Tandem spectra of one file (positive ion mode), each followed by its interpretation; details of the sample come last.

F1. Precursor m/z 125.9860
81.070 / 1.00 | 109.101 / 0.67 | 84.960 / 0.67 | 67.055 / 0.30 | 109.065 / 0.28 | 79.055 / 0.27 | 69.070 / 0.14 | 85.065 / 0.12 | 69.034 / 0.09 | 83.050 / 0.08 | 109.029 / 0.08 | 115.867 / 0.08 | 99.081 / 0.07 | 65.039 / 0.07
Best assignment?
Reads as calcium adduct ion (CaC3H4NO2+). This scan alone may not settle the call. Eluted at 7.8 min.

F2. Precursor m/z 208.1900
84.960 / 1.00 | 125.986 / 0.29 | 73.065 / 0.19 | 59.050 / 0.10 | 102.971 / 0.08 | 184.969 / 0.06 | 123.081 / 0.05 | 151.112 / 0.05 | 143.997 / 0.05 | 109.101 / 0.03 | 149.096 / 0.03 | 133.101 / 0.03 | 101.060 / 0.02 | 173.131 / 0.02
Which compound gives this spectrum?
Best ion formula, uncertain: C10H26NO3+. This scan alone may not settle the call. Much of the strong signal is not assigned to this ion. Eluted at 7.8 min.

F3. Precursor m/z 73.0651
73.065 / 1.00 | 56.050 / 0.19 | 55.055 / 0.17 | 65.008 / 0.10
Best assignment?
Best ion formula, uncertain: C4H9O+. Eluted at 7.7 min.

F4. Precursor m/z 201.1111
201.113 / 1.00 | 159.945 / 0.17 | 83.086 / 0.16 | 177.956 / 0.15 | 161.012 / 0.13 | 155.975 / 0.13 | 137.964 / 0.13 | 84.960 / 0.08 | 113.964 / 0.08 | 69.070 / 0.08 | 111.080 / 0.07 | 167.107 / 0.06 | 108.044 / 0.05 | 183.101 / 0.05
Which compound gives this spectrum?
Ion formula C10H17O4+; adduct and structure open. This scan alone may not settle the call. Eluted at 7.7 min.

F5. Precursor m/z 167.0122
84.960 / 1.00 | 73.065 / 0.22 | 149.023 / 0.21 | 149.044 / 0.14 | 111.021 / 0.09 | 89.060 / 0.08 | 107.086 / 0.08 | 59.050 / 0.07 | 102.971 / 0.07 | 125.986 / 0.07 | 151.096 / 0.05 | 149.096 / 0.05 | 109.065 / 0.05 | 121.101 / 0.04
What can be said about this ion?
Reads as inorganic or metal-containing ion. This scan alone may not settle the call. Eluted at 7.8 min.

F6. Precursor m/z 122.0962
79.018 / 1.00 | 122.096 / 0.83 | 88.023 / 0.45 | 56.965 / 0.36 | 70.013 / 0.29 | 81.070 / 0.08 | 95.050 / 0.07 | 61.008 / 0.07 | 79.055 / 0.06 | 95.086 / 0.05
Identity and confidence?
Ion formula C8H12N+; adduct and structure open. This scan alone may not settle the call. Much of the strong signal is not assigned to this ion. Eluted at 7.7 min.

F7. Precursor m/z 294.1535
157.049 / 1.00 [C7H9O4+] | 115.039 / 0.17 [C5H7O3+] | 129.018 / 0.16 [C5H5O4+] | 158.053 / 0.06 | 133.049 / 0.05 [C5H9O4+] | 185.044 / 0.04 | 101.060 / 0.04 | 171.138 / 0.02 | 105.018 / 0.02
What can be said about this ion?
[M+NH4]+ of C12H20O7, probably Triethyl citrate, CCOC(=O)CC(O)(CC(=O)OCC)C(=O)OCC. Class: Carboxylic acids and derivatives. Eluted at 7.7 min.
Candidates for C12H20O7 [M+NH4]+, with the chance of each: Triethyl citrate, CCOC(=O)CC(O)(CC(=O)OCC)C(=O)OCC: 0.87; not listed: 0.13

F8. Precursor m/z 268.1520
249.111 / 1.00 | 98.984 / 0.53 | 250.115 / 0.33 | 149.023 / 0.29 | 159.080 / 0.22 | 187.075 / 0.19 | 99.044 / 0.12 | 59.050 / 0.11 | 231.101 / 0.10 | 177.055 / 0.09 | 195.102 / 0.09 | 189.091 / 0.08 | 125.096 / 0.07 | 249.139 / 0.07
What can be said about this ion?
Low-mass fragments fit 59.050 C3H7O+. Eluted at 7.7 min.

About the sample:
Organisms in the study include: Bacteria, Fungi
MS platform: Q Exactive Plus
Study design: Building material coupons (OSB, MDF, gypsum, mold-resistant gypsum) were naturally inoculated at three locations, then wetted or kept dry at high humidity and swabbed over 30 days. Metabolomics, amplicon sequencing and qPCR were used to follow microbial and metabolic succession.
Material: building material coupon swab
Setting: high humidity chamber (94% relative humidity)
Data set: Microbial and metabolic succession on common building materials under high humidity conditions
